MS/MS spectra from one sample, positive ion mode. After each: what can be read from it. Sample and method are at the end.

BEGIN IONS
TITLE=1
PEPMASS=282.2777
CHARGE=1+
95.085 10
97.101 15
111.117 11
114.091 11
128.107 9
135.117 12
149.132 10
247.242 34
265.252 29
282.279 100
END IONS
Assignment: A weak lead: FA 18:1 amide, C18H35NO, [M+H]+. Elutes at 60.5 min.
Assigned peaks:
- m/z 95.085 C7H11+ (loss of C11H25NO)
- m/z 97.101 C7H13+ (loss of C11H23NO)
- m/z 111.117 C8H15+ (loss of C10H21NO)
- m/z 114.091 C6H12NO+ (loss of C12H24)
- m/z 128.107 C7H14NO+ (loss of C11H22)
- m/z 135.117 C10H15+ (loss of C8H21NO)
- m/z 149.132 C11H17+ (loss of C7H19NO)
- m/z 247.242 C18H31+ (loss of H2O + NH3)
- m/z 265.252 C18H33O+ (loss of NH3)
- m/z 282.279 precursor

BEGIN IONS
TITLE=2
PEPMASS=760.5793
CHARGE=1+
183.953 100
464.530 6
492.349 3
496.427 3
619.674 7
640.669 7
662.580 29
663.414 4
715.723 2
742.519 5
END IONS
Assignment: Best ion formula, uncertain: C42H83NO8P+. This scan alone may not settle the call. Some main peaks are unassigned, so the spectrum may be mixed. Elutes at 60.5 min.

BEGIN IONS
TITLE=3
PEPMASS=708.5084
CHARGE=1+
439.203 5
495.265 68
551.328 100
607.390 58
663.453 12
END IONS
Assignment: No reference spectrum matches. Tentative formulas, best first: C44H71NO4P+ (100% of fragment height). Neutral losses: C2H7N to 663.453. Elutes at 60.5 min.

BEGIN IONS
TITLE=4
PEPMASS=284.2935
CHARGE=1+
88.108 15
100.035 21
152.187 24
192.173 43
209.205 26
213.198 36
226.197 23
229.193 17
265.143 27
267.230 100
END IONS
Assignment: Best ion formula, uncertain: C18H38NO+. Elutes at 60.6 min.

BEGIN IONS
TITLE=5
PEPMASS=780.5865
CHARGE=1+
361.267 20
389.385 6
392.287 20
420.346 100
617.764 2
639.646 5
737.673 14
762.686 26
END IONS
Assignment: Best ion formula, uncertain: C45H83NO7P+. Class: Glycerophospholipids. Elutes at 60.7 min.
Assigned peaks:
- m/z 420.346 C26H46NO3+

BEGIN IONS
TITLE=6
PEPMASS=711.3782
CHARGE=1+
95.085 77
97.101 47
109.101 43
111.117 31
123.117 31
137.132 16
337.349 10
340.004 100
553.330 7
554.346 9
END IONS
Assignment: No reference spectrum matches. No confident formula. Low-mass fragments fit 137.132 C10H17+, 123.117 C9H15+, 111.117 C8H15+, 109.101 C8H13+, 97.101 C7H13+, 95.085 C7H11+. Elutes at 60.7 min.

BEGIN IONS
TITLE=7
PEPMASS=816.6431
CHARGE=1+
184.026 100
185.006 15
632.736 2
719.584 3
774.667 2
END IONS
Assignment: Best ion formula, uncertain: C46H91NO8P+. This scan alone may not settle the call. Some main peaks are unassigned, so the spectrum may be mixed. Elutes at 60.8 min.

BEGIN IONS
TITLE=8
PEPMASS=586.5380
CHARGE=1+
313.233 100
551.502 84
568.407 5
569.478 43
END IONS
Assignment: The ion is C35H72NO5+. Some main peaks are unassigned, so the spectrum may be mixed. Elutes at 60.8 min.

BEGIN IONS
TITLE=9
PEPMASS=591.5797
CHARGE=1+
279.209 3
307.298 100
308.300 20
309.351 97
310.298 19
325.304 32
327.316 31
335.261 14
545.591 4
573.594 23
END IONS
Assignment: Best ion formula, uncertain: C38H75N2O2+. Elutes at 60.8 min.
Assigned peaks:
- m/z 307.298 C21H39O+
- m/z 309.351 C22H45+

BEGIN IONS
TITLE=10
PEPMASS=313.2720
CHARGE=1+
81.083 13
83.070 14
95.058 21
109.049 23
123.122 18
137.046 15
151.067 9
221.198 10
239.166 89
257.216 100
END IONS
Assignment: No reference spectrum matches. No confident formula. Low-mass fragments fit 109.049 C3H9O4+. Elutes at 60.8 min.

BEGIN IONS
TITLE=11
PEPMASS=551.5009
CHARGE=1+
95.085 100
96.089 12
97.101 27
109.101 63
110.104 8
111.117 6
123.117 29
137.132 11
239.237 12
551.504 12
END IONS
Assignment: The ion is C35H67O4+. Class: Glycerolipids. Elutes at 60.8 min.
Assigned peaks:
- m/z 95.085 C7H11+
- m/z 97.101 C7H13+
- m/z 109.101 C8H13+
- m/z 111.117 C8H15+
- m/z 123.117 C9H15+
- m/z 137.132 C10H17+
- m/z 239.237 C16H31O+
- m/z 551.504 precursor

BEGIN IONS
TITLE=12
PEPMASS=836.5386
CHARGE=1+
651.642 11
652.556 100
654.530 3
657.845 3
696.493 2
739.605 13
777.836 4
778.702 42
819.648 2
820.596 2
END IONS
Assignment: Likely formula C46H78NO10P ([M+H]+, ion C46H79NO10P+). Class: Glycerophospholipids. This scan alone may not settle the call. Elutes at 60.9 min.

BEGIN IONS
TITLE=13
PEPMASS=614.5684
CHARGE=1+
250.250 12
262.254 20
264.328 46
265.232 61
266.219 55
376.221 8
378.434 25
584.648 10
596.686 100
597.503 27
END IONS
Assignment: Best ion formula, uncertain: C37H76NO5+. This scan alone may not settle the call. Elutes at 60.9 min.

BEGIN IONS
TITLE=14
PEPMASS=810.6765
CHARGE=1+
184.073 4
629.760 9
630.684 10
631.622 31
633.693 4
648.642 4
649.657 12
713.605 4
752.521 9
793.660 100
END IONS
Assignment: The ion is C48H92NO8+. This scan alone may not settle the call. Elutes at 60.9 min.

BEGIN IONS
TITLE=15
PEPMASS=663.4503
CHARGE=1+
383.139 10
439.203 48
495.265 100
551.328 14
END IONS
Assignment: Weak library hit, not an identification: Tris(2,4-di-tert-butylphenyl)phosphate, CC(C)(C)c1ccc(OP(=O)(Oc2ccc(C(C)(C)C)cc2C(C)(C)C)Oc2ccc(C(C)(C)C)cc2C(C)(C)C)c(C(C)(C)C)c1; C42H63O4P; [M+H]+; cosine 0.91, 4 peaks. Tentative formulas, best first: C42H64O4P+ (100% of fragment height). The first would be C42H63O4P as [M+H]+. Assuming C42H64O4P+: peaks explained: 551.328 C34H48O4P+, 495.265 C30H40O4P+, 439.203 C26H32O4P+, 383.139 C22H24O4P+. Elutes at 60.9 min.

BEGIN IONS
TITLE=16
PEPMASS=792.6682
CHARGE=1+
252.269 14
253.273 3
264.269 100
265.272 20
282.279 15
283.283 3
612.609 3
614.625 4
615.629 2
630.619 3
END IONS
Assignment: A weak lead: HexCer 42:2;O2, C48H91NO8, [M+H-H2O]+. Elutes at 60.9 min.
Assigned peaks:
- m/z 252.269 C17H34N+
- m/z 264.269 C18H34N+
- m/z 282.279 C18H36NO+

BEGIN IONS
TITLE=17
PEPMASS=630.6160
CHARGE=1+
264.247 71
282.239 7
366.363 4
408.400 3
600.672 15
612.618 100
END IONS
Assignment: The ion is C42H80NO2+. This scan alone may not settle the call. Some main peaks are unassigned, so the spectrum may be mixed. Elutes at 60.9 min.

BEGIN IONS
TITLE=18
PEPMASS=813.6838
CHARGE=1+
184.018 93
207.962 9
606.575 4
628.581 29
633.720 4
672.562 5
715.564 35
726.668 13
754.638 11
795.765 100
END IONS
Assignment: Best ion formula, uncertain: C47H94N2O6P+. This scan alone may not settle the call. Elutes at 61.0 min.

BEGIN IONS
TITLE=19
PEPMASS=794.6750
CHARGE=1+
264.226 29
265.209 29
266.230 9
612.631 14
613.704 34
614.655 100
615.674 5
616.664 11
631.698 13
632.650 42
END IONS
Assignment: Best ion formula, uncertain: C48H90NO7+. What was isolated is the M+2 isotope of that ion. Elutes at 61.0 min.

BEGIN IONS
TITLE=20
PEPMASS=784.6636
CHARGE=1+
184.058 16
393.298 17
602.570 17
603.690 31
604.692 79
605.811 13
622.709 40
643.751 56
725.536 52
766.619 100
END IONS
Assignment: The ion is C46H90NO8+. This scan alone may not settle the call. Some main peaks are unassigned, so the spectrum may be mixed. Elutes at 61.0 min.

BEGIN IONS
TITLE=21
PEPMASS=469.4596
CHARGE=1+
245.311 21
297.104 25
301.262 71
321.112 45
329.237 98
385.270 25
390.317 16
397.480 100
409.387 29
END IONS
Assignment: Best ion formula, uncertain: C30H61O3+. This scan alone may not settle the call. Elutes at 61.1 min.

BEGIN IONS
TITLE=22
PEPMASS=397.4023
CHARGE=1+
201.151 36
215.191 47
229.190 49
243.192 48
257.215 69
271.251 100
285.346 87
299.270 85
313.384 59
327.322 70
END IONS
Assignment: Best ion formula, uncertain: C26H53O2+. Some main peaks are unassigned, so the spectrum may be mixed. Elutes at 61.1 min.

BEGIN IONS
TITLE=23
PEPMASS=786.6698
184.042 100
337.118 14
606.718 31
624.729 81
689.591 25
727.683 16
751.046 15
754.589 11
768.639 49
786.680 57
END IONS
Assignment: Best ion formula, uncertain: C46H90NO8+. What was isolated is the M+2 isotope of that ion. Elutes at 61.1 min.

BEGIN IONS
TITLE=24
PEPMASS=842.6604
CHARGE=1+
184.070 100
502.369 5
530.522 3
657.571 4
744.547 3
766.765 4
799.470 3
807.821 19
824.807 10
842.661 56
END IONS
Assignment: The ion is C48H93NO8P+. Elutes at 61.2 min.

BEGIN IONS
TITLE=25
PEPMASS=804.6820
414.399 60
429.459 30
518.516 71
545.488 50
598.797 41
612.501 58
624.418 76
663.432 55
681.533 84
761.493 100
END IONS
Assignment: Best ion formula, uncertain: C46H95NO7P+. This scan alone may not settle the call. Elutes at 61.2 min.

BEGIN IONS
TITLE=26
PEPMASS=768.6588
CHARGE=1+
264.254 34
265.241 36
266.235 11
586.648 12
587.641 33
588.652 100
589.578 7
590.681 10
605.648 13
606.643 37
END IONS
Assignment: Best ion formula, uncertain: C46H88NO7+. What was isolated is the M+2 isotope of that ion. Elutes at 61.2 min.

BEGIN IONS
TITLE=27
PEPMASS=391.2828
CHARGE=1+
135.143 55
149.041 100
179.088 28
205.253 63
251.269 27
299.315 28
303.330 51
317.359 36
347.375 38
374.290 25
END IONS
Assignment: Best ion formula, uncertain: C24H39O4+. This scan alone may not settle the call. Some main peaks are unassigned, so the spectrum may be mixed. Elutes at 61.2 min.

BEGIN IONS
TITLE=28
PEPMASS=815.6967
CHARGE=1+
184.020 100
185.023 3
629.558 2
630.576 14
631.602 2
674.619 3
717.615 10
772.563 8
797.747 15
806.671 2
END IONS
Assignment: Best ion formula, uncertain: C47H96N2O6P+. This scan alone may not settle the call. Elutes at 61.3 min.

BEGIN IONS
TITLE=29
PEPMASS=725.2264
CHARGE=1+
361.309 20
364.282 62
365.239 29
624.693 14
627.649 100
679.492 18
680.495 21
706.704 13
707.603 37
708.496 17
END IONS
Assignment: Best ion formula, uncertain: C33H41O18+. This scan alone may not settle the call. Some main peaks are unassigned, so the spectrum may be mixed. Elutes at 61.3 min.

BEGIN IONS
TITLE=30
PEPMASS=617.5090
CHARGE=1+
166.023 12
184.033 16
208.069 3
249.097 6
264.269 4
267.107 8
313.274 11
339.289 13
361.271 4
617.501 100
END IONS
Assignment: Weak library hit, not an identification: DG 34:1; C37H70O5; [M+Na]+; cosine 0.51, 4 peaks. No confident formula. Elutes at 61.3 min.

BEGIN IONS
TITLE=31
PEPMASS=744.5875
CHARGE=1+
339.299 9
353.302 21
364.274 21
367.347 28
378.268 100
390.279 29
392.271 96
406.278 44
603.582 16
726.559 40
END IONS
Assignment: Probably PE 37:0, C42H84NO8P, as [M+H-H2O]+. Elutes at 61.3 min.
Assigned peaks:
- m/z 390.279 C27H36NO+
- m/z 603.582 C37H80O3P+ (loss of C5H3NO4)

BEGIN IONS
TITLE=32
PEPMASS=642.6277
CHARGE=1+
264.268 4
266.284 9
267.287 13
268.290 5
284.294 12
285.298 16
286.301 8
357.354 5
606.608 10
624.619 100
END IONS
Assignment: Best ion formula, uncertain: C40H82NO4+. What was isolated is the M+2 isotope of that ion. Elutes at 61.4 min.

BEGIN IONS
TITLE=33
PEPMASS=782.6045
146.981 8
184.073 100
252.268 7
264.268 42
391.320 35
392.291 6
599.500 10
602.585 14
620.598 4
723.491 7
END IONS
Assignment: Best ion formula, uncertain: C45H85NO7P+. Elutes at 61.4 min.
Assigned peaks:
- m/z 184.073 C5H15NO4P+
- m/z 252.268 C17H34N+
- m/z 264.268 C18H34N+
- m/z 391.320 C25H43O3+
- m/z 392.291 C20H43NO4P+
- m/z 599.500 C39H67O4+ (loss of C6H18NO3P)
- m/z 602.585 C40H76NO2+ (loss of C5H9O5P)

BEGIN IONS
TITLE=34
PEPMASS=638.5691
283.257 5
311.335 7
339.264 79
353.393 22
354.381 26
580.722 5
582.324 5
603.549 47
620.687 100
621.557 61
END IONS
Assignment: Best ion formula, uncertain: C39H76NO5+. This scan alone may not settle the call. Some main peaks are unassigned, so the spectrum may be mixed. Elutes at 61.5 min.

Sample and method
Organism: Mus musculus
Acquired on: LTQ Orbitrap Velos
Extract: MPLEx chloroform/methanol, lipid phase
Strain: C57BL/6J
Time: 1 days
Material: brain cortex
Treatment: wild-type West Nile virus
Method: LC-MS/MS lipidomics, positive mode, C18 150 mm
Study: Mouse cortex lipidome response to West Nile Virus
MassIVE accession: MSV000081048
